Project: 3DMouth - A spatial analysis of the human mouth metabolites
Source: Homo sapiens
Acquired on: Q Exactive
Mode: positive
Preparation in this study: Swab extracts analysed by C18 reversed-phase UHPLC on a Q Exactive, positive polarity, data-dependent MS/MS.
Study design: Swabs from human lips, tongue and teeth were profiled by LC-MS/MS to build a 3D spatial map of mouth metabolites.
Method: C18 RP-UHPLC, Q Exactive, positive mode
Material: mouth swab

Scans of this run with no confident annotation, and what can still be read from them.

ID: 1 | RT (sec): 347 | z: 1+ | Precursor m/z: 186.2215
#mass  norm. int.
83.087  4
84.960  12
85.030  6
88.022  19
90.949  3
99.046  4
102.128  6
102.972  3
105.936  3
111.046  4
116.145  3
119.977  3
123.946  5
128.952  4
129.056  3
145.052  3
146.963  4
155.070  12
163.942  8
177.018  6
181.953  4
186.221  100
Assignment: Tentative composition C12H28N+. The call may need more than this one scan.

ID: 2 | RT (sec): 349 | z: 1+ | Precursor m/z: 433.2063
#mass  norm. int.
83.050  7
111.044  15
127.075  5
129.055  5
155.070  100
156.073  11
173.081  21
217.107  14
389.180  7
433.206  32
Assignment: [M+H]+ of C20H32O10; best candidate, uncertain: 1,4,7,14,17,20-hexaoxacyclohexacosane-8,13,21,26-tetrone, O=C1CCCCC(=O)OCCOCCOC(=O)CCCCC(=O)OCCOCCO1. Estimated probability 0.67.
Candidates for C20H32O10 [M+H]+, with the chance of each: 1,4,7,14,17,20-hexaoxacyclohexacosane-8,13,21,26-tetrone, O=C1CCCCC(=O)OCCOCCOC(=O)CCCCC(=O)OCCOCCO1 (67%); other (33%)
Assigned peaks: m/z 433.206 C20H33O10+ (precursor); m/z 389.180 C18H29O9+ (C2H4O lost); m/z 217.107 C10H17O5+; m/z 173.081 C8H13O4+; m/z 155.070 C8H11O3+; m/z 129.055 C6H9O3+; m/z 127.075 C7H11O2+; m/z 111.044 C6H7O2+; m/z 83.050 C5H7O+

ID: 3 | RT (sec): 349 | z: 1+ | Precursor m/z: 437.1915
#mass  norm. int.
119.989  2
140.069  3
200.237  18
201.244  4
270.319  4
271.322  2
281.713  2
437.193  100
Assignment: Tentative composition C24H30NaO6+. A better scan would help confirm this.

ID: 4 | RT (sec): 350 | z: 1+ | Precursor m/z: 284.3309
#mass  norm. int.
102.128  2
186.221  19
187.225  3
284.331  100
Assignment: Tentative composition C19H42N+. Estimated probability 0.77.
Assigned peaks: m/z 284.331 C19H42N+ (precursor); m/z 186.221 C12H28N+ (C7H14 lost); m/z 102.128 C6H16N+ (C13H26 lost)

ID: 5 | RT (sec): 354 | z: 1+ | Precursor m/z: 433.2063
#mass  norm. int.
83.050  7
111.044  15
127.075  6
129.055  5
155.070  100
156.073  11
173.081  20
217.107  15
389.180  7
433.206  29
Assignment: [M+H]+ of C20H32O10; best candidate, uncertain: 1,4,7,14,17,20-hexaoxacyclohexacosane-8,13,21,26-tetrone, O=C1CCCCC(=O)OCCOCCOC(=O)CCCCC(=O)OCCOCCO1. Class: Carboxylic acids and derivatives. Estimated probability 0.67.
Candidates for C20H32O10 [M+H]+, with the chance of each: 1,4,7,14,17,20-hexaoxacyclohexacosane-8,13,21,26-tetrone, O=C1CCCCC(=O)OCCOCCOC(=O)CCCCC(=O)OCCOCCO1 (67%); other (33%)
Assigned peaks: m/z 433.206 C20H33O10+ (precursor); m/z 389.180 C18H29O9+ (C2H4O lost); m/z 217.107 C10H17O5+; m/z 173.081 C8H13O4+; m/z 155.070 C8H11O3+; m/z 129.055 C6H9O3+; m/z 127.075 C7H11O2+; m/z 111.044 C6H7O2+; m/z 83.050 C5H7O+

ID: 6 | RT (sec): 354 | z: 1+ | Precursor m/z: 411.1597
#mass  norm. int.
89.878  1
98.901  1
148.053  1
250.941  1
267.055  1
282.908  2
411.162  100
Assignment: Tentative composition C18H28NaO9+. This ion alone may not settle the call.

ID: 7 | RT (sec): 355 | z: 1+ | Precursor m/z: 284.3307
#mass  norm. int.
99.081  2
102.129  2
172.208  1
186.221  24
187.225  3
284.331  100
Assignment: Tentative composition C19H42N+. Estimated probability 0.77.
Assigned peaks: m/z 284.331 C19H42N+ (precursor); m/z 186.221 C12H28N+ (C7H14 lost); m/z 172.208 C11H26N+ (C8H16 lost); m/z 102.129 C6H16N+ (C13H26 lost)

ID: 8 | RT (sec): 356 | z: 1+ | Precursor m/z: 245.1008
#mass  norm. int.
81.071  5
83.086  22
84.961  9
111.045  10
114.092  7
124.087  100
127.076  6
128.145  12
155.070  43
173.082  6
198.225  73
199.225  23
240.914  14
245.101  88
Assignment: By mass alone: 83.086 C6H11+.

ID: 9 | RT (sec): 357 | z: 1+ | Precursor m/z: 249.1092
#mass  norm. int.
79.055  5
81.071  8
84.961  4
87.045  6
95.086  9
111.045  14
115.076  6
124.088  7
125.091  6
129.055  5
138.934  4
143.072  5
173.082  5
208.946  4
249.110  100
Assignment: Tentative composition C12H18NaO4+. A better scan would help confirm this. Estimated probability 0.74.
Assigned peaks: m/z 249.110 C12H18NaO4+ (precursor); m/z 173.082 C8H13O4+ (C4H5Na lost); m/z 143.072 C7H11O3+ (C5H7NaO lost); m/z 129.055 C6H9O3+ (C6H9NaO lost); m/z 115.076 C6H11O2+ (C6H7NaO2 lost); m/z 111.045 C6H7O2+ (C6H11NaO2 lost); m/z 95.086 C7H11+ (C5H7NaO4 lost); m/z 87.045 C4H7O2+ (C8H11NaO2 lost); m/z 81.071 C6H9+ (C6H9NaO4 lost); m/z 79.055 C6H7+ (C6H11NaO4 lost)

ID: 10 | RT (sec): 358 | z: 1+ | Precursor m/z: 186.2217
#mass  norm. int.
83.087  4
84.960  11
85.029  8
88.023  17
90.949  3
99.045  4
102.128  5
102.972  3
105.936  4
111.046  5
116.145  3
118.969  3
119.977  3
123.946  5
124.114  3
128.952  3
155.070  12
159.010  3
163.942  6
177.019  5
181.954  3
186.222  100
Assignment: Tentative composition C12H28N+. The call may need more than this one scan.

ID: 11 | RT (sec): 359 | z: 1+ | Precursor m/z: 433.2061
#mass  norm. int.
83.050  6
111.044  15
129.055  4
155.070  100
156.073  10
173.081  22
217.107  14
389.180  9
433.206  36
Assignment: [M+H]+ of C20H32O10; best candidate, uncertain: 1,4,7,14,17,20-hexaoxacyclohexacosane-8,13,21,26-tetrone, O=C1CCCCC(=O)OCCOCCOC(=O)CCCCC(=O)OCCOCCO1. Class: Carboxylic acids and derivatives. Estimated probability 0.67.
Candidates for C20H32O10 [M+H]+, with the chance of each: 1,4,7,14,17,20-hexaoxacyclohexacosane-8,13,21,26-tetrone, O=C1CCCCC(=O)OCCOCCOC(=O)CCCCC(=O)OCCOCCO1 (67%); other (33%)
Assigned peaks: m/z 433.206 C20H33O10+ (precursor); m/z 389.180 C18H29O9+ (C2H4O lost); m/z 217.107 C10H17O5+; m/z 173.081 C8H13O4+; m/z 155.070 C8H11O3+; m/z 129.055 C6H9O3+; m/z 111.044 C6H7O2+; m/z 83.050 C5H7O+

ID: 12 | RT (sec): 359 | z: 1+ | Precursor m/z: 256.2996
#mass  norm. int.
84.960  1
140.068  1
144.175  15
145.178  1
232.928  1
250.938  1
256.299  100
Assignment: Composition C17H38N+; not identified further. A better scan would help confirm this. Estimated probability 0.97.
Assigned peaks: m/z 256.299 C17H38N+ (precursor); m/z 144.175 C9H22N+ (C8H16 lost)

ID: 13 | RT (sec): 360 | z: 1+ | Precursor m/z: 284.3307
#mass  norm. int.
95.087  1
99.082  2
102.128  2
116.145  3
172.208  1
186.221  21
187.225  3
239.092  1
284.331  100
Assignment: Tentative composition C19H42N+. Estimated probability 0.77.
Assigned peaks: m/z 284.331 C19H42N+ (precursor); m/z 186.221 C12H28N+ (C7H14 lost); m/z 172.208 C11H26N+ (C8H16 lost); m/z 116.145 C7H18N+ (C12H24 lost); m/z 102.128 C6H16N+ (C13H26 lost)

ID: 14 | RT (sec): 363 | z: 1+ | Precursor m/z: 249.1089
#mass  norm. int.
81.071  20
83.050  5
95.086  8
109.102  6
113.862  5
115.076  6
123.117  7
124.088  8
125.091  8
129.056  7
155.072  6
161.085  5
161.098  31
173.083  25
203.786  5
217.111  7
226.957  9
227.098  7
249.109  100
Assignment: Tentative composition C12H18NaO4+. A better scan would help confirm this. Estimated probability 0.73.
Assigned peaks: m/z 249.109 C12H18NaO4+ (precursor); m/z 173.083 C8H13O4+ (C4H5Na lost); m/z 161.098 C11H13O+ (CH5NaO3 lost); m/z 155.072 C8H11O3+ (C4H7NaO lost); m/z 129.056 C6H9O3+ (C6H9NaO lost); m/z 123.117 C9H15+ (C3H3NaO4 lost); m/z 115.076 C6H11O2+ (C6H7NaO2 lost); m/z 109.102 C8H13+ (C4H5NaO4 lost); m/z 95.086 C7H11+ (C5H7NaO4 lost); m/z 83.050 C5H7O+ (C7H11NaO3 lost); m/z 81.071 C6H9+ (C6H9NaO4 lost)

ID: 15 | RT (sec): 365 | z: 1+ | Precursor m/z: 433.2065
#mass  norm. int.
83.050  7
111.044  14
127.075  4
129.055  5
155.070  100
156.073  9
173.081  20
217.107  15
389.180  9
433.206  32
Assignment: [M+H]+ of C20H32O10; best candidate, uncertain: 1,4,7,14,17,20-hexaoxacyclohexacosane-8,13,21,26-tetrone, O=C1CCCCC(=O)OCCOCCOC(=O)CCCCC(=O)OCCOCCO1. Class: Carboxylic acids and derivatives. Estimated probability 0.67.
Candidates for C20H32O10 [M+H]+, with the chance of each: 1,4,7,14,17,20-hexaoxacyclohexacosane-8,13,21,26-tetrone, O=C1CCCCC(=O)OCCOCCOC(=O)CCCCC(=O)OCCOCCO1 (67%); other (33%)
Assigned peaks: m/z 433.206 C20H33O10+ (precursor); m/z 389.180 C18H29O9+ (C2H4O lost); m/z 217.107 C10H17O5+; m/z 173.081 C8H13O4+; m/z 155.070 C8H11O3+; m/z 129.055 C6H9O3+; m/z 127.075 C7H11O2+; m/z 111.044 C6H7O2+; m/z 83.050 C5H7O+
